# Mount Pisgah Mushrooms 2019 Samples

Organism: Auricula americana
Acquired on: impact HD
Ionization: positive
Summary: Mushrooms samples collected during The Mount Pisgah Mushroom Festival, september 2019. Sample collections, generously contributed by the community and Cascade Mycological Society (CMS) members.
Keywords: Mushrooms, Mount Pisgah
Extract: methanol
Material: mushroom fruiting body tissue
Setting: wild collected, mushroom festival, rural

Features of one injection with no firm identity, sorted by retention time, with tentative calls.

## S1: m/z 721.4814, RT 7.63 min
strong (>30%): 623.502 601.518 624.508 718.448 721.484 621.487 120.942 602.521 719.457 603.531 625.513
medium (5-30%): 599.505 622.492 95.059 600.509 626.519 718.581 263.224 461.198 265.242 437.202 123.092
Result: Precursor loses H3PO4 to 623.502. Small ions: 123.092 C7H11N2+. No formula scored well. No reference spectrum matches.

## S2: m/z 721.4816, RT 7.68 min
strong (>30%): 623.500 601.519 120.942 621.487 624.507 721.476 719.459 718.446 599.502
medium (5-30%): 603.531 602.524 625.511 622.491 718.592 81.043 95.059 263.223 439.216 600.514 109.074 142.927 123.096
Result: Best ion formula, uncertain: C39H71NaO8P+.

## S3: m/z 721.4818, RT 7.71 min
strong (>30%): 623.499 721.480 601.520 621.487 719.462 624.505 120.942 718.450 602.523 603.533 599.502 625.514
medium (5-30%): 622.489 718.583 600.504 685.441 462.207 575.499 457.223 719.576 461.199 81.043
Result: Best ion formula, uncertain: C39H71NaO8P+.

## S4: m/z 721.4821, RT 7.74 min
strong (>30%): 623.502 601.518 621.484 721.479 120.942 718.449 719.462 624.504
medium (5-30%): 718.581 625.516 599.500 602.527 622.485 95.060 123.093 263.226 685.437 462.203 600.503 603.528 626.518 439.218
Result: Best ion formula, uncertain: C39H71NaO8P+. (p = 0.55).
Peak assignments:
599.500 = C37H68NaO4+
601.518 = C37H70NaO4+
623.502 = C39H68NaO4+ loss of H3PO4
625.516 = C39H70NaO4+ loss of HO4P
721.479 = C39H71NaO8P+ (precursor)

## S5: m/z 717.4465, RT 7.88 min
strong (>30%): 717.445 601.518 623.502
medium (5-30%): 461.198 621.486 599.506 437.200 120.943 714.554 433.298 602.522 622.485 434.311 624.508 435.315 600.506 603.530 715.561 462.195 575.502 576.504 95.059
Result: Best ion formula, uncertain: C39H67NaO8P+. A better scan would help confirm this. Much of the strong signal is not assigned to this ion.

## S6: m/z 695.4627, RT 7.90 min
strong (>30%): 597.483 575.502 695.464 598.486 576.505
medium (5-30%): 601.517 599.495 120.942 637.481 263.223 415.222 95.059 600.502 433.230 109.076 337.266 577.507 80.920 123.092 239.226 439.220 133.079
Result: Probably PA 34:2, C37H69O8P, as [M+Na]+.

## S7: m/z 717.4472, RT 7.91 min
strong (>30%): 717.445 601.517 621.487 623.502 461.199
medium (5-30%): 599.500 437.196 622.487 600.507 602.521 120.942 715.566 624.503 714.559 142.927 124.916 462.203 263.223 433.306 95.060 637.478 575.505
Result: Best ion formula, uncertain: C39H67NaO8P+. A better scan would help confirm this. Much of the strong signal is not assigned to this ion.

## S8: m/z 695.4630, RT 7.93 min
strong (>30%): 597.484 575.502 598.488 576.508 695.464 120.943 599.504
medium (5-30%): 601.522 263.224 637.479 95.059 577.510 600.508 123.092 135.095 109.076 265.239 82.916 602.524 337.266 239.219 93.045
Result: Probably PA 34:2, C37H69O8P, as [M+Na]+. (p = 0.89).
Peak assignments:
575.502 = C35H68NaO4+
597.484 = C37H66NaO4+ loss of H3PO4
599.504 = C37H68NaO4+ loss of HO4P
695.464 = C37H69NaO8P+ (precursor)

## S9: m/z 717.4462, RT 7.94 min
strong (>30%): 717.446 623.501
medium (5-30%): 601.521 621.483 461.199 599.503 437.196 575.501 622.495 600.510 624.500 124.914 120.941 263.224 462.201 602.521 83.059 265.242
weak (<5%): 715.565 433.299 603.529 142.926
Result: Best ion formula, uncertain: C39H67NaO8P+. A better scan would help confirm this.

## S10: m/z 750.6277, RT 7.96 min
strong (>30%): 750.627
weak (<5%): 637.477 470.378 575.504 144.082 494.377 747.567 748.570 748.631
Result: Best ion formula, uncertain: C45H84NO7+. A better scan would help confirm this.

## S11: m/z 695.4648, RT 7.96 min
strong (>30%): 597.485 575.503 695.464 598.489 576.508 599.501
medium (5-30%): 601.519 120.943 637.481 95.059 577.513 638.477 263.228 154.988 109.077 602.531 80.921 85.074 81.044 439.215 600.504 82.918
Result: Probably PA 34:2, C37H69O8P, as [M+Na]+. (p = 0.88).
Peak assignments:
154.988 = C4H5NaO3P+
575.503 = C35H68NaO4+
597.485 = C37H66NaO4+ loss of H3PO4
599.501 = C37H68NaO4+ loss of HO4P
695.464 = C37H69NaO8P+ (precursor)

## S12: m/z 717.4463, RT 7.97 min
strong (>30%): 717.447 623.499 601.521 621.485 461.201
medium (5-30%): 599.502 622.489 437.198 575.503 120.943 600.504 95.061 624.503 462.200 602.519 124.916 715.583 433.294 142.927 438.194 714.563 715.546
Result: Best ion formula, uncertain: C39H67NaO8P+. A better scan would help confirm this. Much of the strong signal is not assigned to this ion.

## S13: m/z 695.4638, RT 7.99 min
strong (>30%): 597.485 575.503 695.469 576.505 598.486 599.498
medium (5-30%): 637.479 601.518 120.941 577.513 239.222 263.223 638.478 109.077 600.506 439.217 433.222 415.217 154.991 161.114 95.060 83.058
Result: Probably PA 34:2, C37H69O8P, as [M+Na]+. (p = 0.89).
Peak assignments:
575.503 = C35H68NaO4+
597.485 = C37H66NaO4+ loss of H3PO4
599.498 = C37H68NaO4+ loss of HO4P

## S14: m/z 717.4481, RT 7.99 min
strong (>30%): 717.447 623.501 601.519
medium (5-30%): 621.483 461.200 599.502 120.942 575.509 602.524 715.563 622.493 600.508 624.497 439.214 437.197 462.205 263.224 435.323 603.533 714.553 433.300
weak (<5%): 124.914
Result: Best ion formula, uncertain: C39H67NaO8P+. A better scan would help confirm this.

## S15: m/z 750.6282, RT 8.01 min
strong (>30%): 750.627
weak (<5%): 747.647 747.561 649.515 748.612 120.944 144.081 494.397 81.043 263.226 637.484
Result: Best ion formula, uncertain: C45H84NO7+. A better scan would help confirm this.

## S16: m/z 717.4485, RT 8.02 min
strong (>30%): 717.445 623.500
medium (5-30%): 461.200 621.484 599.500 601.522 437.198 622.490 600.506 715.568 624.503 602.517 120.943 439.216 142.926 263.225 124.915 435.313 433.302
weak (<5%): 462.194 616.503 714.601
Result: Best ion formula, uncertain: C39H67NaO8P+. A better scan would help confirm this.

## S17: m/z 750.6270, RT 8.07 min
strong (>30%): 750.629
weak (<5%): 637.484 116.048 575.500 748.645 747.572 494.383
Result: Best ion formula, uncertain: C45H84NO7+.

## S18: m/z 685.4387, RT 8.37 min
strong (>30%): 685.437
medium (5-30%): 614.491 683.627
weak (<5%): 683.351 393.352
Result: Best ion formula, uncertain: C42H63NaO4P+. This ion alone may not settle the call.

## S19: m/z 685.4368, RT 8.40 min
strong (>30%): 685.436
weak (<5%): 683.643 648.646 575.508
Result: Best ion formula, uncertain: C42H63NaO4P+. This ion alone may not settle the call.

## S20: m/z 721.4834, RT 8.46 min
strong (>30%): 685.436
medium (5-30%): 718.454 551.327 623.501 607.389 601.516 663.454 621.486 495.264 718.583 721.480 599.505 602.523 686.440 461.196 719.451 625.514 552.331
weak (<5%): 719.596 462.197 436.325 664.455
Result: Best ion formula, uncertain: C39H71NaO8P+. Much of the strong signal is not assigned to this ion.

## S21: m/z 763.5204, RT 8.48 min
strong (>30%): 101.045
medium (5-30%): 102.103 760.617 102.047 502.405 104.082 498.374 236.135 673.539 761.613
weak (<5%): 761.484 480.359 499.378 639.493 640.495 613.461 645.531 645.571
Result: Small ions: 104.082 C3H10N3O+, 102.103 C4H12N3+. No formula scored well. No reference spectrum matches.

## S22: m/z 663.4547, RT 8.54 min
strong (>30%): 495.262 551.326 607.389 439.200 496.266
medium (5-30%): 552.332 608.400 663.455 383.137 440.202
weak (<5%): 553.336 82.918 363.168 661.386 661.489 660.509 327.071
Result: Best ion formula, uncertain: C42H64O4P+. This ion alone may not settle the call.
